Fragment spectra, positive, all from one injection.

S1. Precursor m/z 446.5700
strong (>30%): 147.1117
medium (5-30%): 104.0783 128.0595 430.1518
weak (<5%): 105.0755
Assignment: Likely siloxane background ion. A better scan would help confirm this. Elutes at 707 s.

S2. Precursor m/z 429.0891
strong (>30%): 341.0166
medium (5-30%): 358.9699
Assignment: Likely siloxane background ion. A better scan would help confirm this. Elutes at 717 s.

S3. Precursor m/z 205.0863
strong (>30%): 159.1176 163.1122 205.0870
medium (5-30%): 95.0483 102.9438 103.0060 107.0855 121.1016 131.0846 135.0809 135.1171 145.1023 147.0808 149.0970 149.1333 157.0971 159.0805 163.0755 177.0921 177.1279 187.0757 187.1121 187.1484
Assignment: Tentative composition C12H13O3+. A better scan would help confirm this. Elutes at 695 s.

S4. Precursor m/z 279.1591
strong (>30%): 149.0236 [C8H5O3+] 223.0521
medium (5-30%): 279.1580 [C16H23O4+ (precursor)]
weak (<5%): 197.1342
Assignment: Tentatively Dibutyl phthalate, CCCCOC(=O)c1ccccc1C(=O)OCCCC or a related isomer (C16H22O4, [M+H]+). Elutes at 734 s.
Structure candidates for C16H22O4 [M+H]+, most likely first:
  Dibutyl phthalate, CCCCOC(=O)c1ccccc1C(=O)OCCCC (0.51)
  Diisobutyl phthalate, CC(C)COC(=O)c1ccccc1C(=O)OCC(C)C (0.09)
  Octyl hydrogen phthalate, CCCCCCCCOC(=O)c1ccccc1C(=O)O (0.04)
  not listed (0.36)

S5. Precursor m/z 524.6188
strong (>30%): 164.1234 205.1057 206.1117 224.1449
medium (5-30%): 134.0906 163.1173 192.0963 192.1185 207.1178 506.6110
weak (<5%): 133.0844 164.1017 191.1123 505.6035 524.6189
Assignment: Likely inorganic or metal-containing ion. A better scan would help confirm this. Elutes at 705 s.

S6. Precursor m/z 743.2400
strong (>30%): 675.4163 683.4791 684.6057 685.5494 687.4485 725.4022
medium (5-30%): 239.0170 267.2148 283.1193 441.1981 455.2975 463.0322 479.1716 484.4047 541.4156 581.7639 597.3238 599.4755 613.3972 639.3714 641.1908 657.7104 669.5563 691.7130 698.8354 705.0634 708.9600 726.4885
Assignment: Tentative composition C33H43O19+. Elutes at 710 s.

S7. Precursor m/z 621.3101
strong (>30%): 509.1887 565.2514 [C29H43O7P2+ (C4H8 lost)]
medium (5-30%): 241.2340 271.2253 335.1891 [C16H33O3P2+] 433.1773
weak (<5%): 215.1580 279.1089 453.1181
Assignment: C33H51O7P2+; most likely C33H50O7P2 as [M+H]+. No structure assigned. A better scan would help confirm this. Elutes at 727 s.
Structure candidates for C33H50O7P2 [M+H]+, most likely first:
  CC(C)(C)c1ccc(OP2OCC3(CO2)COP(=O)(Oc2ccc(C(C)(C)C)cc2C(C)(C)C)OC3)c(C(C)(C)C)c1 (0.29)
  CC(C)(C)c1ccc(OP2(=O)OCC3(CO2)COP(=O)(c2ccc(C(C)(C)C)cc2C(C)(C)C)OC3)c(C(C)(C)C)c1 (in silico) (0.03)
  not listed (0.68)

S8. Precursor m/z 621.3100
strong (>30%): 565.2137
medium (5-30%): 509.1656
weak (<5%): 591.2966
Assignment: Ion formula C33H51O7P2+; adduct and structure open. A better scan would help confirm this. Elutes at 769 s.

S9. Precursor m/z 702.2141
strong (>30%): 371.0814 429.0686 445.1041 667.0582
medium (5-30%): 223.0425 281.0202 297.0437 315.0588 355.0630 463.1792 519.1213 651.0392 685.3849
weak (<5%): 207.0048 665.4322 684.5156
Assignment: Likely siloxane background ion. A better scan would help confirm this. Elutes at 708 s.

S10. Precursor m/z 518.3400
strong (>30%): 389.1884 [C22H30O4P+] 445.2515 [C26H38O4P+ (C4H11N lost)] 501.3131 [C30H46O4P+ (NH3 lost)]
medium (5-30%): 333.1224
weak (<5%): 105.9312 108.0552 268.1055 459.7463
Assignment: Tentative composition C30H49NO4P+. Another ion of the same compound would help confirm this. Elutes at 678 s.

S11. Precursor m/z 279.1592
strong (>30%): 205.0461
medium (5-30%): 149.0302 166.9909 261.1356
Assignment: Ion formula C16H23O4+; adduct and structure open. A better scan would help confirm this. Some main peaks are unassigned, so the spectrum may be mixed. Elutes at 702 s.

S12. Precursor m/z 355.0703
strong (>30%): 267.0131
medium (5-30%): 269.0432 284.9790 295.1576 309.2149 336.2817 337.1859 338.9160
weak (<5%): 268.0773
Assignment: Likely siloxane background ion. A better scan would help confirm this. Elutes at 716 s.

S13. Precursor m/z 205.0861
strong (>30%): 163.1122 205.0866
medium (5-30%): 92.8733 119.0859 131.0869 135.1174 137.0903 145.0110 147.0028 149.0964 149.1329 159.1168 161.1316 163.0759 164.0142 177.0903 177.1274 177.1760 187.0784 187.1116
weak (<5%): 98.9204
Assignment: Tentative composition C12H13O3+. A better scan would help confirm this. Elutes at 743 s.

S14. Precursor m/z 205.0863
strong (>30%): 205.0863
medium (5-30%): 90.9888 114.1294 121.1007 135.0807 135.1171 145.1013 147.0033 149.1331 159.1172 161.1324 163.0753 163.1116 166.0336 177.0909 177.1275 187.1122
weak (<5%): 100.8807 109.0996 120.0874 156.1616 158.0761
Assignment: Tentative composition C12H13O3+. A better scan would help confirm this. Elutes at 764 s.

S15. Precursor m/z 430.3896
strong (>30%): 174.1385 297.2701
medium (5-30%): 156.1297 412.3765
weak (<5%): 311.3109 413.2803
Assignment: Tentative composition C25H52NO4+. Elutes at 742 s.

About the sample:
Sample origin: Homo sapiens
MS platform: LTQ Velos ETD
Run details: clinical group: reference population, no known metabolic disease; material: cerebrospinal fluid; method: LC-MS/MS lipidomics, positive mode
Project: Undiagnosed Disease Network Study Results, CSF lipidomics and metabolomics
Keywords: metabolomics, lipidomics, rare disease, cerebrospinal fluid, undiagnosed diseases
